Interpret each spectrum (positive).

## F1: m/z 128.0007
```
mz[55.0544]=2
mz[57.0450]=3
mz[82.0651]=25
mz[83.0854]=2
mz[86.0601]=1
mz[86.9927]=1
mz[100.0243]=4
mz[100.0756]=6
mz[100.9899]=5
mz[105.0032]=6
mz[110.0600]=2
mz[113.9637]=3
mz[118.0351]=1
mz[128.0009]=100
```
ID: Mass differences fit HCN to 100.9899. Formula: undetermined. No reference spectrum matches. Observed at 561 s.

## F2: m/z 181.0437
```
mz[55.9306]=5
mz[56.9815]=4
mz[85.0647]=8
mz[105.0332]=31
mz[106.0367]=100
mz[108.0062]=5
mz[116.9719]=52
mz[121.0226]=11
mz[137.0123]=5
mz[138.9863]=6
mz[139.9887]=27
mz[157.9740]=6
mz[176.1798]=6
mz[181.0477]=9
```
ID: Mass differences fit C2H4O2 to 121.0226. Formula: undetermined. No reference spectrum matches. Observed at 562 s.

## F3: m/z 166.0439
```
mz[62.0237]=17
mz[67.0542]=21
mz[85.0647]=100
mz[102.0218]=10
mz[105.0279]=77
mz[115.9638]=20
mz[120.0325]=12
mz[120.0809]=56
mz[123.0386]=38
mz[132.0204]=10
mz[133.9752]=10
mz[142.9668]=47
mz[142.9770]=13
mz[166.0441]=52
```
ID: Mass differences fit HNCO to 123.0386. Formula: undetermined. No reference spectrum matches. Observed at 566 s.

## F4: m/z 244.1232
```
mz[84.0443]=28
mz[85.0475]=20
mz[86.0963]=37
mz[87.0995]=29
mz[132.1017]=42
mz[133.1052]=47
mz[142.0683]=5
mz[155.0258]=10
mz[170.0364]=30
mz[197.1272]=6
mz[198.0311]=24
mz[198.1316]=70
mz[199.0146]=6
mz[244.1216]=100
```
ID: Formula: undetermined. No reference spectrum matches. Observed at 572 s.

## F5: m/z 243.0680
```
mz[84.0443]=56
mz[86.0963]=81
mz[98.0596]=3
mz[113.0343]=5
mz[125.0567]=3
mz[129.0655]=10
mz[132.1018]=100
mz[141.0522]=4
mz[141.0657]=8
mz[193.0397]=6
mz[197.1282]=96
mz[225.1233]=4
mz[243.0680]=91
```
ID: Formula: undetermined. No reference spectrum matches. Observed at 575 s.

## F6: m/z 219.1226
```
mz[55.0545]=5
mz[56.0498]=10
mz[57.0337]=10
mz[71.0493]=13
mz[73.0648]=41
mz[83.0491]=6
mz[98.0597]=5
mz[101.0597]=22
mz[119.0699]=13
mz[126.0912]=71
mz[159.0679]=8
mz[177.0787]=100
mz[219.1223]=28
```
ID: Tentative composition C10H19O5+. The call may need more than this one scan. Much of the strong signal is not assigned to this ion. Observed at 577 s.

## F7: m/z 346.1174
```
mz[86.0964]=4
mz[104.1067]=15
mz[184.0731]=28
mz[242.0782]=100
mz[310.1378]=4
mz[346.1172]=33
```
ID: Formula candidates: C11H26NO7P2+ (score 0.53, explains 87%). If C11H26NO7P2+: fragment formulas: 184.0731 C5H15NO4P+, 104.1067 C5H14NO+. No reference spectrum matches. Observed at 581 s.

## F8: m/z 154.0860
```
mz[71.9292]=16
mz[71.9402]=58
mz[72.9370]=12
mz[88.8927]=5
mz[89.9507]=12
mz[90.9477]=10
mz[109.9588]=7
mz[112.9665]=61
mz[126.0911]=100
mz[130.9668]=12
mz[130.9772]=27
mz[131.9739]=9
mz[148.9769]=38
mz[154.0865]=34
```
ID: Tentative composition C8H12NO2+. Much of the strong signal is not assigned to this ion. Observed at 581 s.

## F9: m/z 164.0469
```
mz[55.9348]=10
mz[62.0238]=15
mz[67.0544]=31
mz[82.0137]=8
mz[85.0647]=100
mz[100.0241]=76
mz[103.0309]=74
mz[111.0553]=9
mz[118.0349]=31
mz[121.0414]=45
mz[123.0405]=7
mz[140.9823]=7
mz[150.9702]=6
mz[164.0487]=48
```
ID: Ion formula C7H11KNO+; adduct and structure open. Another ion of the same compound would help confirm this. Observed at 583 s.

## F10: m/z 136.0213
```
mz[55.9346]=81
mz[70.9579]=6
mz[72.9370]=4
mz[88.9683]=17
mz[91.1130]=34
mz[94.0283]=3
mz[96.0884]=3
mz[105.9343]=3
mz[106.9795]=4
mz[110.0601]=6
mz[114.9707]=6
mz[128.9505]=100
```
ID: Reads as inorganic or metal-containing ion. (p = 0.80). Observed at 585 s.

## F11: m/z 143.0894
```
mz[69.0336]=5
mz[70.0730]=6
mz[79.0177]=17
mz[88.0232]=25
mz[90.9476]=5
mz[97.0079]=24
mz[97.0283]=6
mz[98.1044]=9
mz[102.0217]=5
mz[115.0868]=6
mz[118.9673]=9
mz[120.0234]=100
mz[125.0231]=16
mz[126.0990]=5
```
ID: Formula: undetermined. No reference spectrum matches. Observed at 586 s.

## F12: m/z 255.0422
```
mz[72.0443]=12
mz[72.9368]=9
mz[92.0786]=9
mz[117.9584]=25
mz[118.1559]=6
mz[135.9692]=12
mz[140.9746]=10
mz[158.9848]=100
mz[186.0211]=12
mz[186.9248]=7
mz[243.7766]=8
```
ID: Reads as inorganic or metal-containing ion. (p = 0.80). Observed at 587 s.

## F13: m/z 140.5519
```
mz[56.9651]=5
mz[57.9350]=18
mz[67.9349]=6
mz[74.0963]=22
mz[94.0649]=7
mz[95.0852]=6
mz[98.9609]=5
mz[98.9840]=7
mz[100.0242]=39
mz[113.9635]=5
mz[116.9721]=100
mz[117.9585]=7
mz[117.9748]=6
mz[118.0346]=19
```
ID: Formula: undetermined. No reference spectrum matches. Observed at 588 s.

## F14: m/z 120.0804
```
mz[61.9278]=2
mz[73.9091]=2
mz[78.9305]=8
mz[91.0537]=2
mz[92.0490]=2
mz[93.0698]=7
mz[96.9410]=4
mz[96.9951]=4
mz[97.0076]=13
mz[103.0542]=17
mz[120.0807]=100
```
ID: Ion formula C8H10N+; adduct and structure open. Observed at 601 s.

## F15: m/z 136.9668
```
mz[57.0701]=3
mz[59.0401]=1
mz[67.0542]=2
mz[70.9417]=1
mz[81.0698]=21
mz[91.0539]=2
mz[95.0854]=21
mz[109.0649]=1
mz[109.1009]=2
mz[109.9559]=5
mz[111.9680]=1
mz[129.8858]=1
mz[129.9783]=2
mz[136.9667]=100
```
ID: Mass differences fit HCN to 109.9559. Formula: undetermined. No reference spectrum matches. Observed at 607 s.

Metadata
Source: Homo sapiens
Method: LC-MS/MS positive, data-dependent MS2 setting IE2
Material: serum
Study: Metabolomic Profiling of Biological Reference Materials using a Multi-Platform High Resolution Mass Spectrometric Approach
Tags: Metabolomics, Biofluid
